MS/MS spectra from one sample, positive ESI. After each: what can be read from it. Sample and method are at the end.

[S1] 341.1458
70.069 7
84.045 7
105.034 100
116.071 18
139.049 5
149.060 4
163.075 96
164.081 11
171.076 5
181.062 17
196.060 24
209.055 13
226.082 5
By mass alone: 116.071 C5H10NO2+, 84.045 C4H6NO+. Candidate ion formulas, none certain: C14H21N4O6+ (score 0.09, explains 76%). RT 29 s.

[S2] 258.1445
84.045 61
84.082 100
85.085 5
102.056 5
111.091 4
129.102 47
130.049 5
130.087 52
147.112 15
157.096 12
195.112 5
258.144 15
Mass differences fit C5H7NO3 to 129.102. By mass alone: 147.112 C6H15N2O2+, 130.087 C6H12NO2+. RT 17 s.

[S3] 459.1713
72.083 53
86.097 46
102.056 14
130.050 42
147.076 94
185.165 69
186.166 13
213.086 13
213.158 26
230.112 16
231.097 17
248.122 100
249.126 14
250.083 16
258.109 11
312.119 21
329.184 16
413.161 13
By mass alone: 147.076 C5H11N2O3+, 130.050 C5H8NO3+, 86.097 C5H12N+. Often a marker: 86.097 (leucine or isoleucine immonium); isomers are possible. RT 36 s.

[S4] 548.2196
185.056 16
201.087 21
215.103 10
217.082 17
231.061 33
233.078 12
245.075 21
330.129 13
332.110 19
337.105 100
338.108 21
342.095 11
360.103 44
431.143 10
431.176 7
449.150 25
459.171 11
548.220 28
Unassigned. RT 23 s.

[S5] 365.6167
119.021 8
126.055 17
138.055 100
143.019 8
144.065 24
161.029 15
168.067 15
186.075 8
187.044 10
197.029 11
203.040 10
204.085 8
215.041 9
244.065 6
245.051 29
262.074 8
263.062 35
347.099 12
By mass alone: 144.065 C6H10NO3+, 138.055 C7H8NO2+, 126.055 C6H8NO2+. RT 15 s.

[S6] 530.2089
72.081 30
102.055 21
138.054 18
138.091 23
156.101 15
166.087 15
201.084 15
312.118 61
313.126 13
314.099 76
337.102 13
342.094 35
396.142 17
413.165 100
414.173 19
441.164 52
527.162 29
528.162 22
By mass alone: 102.055 C4H8NO2+, 72.081 C4H10N+. RT 27 s.

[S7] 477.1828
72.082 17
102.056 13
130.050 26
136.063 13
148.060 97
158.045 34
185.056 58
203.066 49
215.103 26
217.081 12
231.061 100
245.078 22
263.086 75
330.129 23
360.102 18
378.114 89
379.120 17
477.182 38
C18H29N4O11+; most likely C18H28N4O11 as [M+H]+. No structure assigned. Confidence 0.81. RT 21 s.
Peaks: 130.050 C5H8NO3+; 136.063 C7H8N2O+•; 148.060 C5H10NO4+; 158.045 C6H8NO4+; 185.056 C7H9N2O4+; 203.066 C7H11N2O5+; 215.103 C9H15N2O4+; 217.081 C8H13N2O5+; 231.061 C8H11N2O6+; 245.078 C9H13N2O6+; 263.086 C9H15N2O7+; 330.129 C13H20N3O7+ (loss of C5H9NO4); 360.102 C13H18N3O9+ (loss of C5H11NO2); 378.114 C13H20N3O10+ (loss of C5H9NO); 477.182 C18H29N4O11+ (precursor)
Ranked candidates for C18H28N4O11 [M+H]+: CC(C)C(N)C(=O)NC(CC(=O)O)C(=O)NC(CC(=O)O)C(=O)NC(CCC(=O)O)C(=O)O (in silico) (6%); CC(C)C(NC(=O)C(CC(=O)O)NC(=O)C(N)CC(=O)O)C(=O)NC(CCC(=O)O)C(=O)O (in silico) (5%); other (89%)

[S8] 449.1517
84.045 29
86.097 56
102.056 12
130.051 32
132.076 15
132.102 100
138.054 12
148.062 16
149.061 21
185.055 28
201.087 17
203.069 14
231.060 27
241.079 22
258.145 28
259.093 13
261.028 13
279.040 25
By mass alone: 148.062 C6H6N5+, 130.051 C5H8NO3+, 86.097 C5H12N+. Often a marker: 86.097 (leucine or isoleucine immonium); isomers are possible. RT 21 s.

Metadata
Source: Homo sapiens
Mass spectrometer: maXis
Preparation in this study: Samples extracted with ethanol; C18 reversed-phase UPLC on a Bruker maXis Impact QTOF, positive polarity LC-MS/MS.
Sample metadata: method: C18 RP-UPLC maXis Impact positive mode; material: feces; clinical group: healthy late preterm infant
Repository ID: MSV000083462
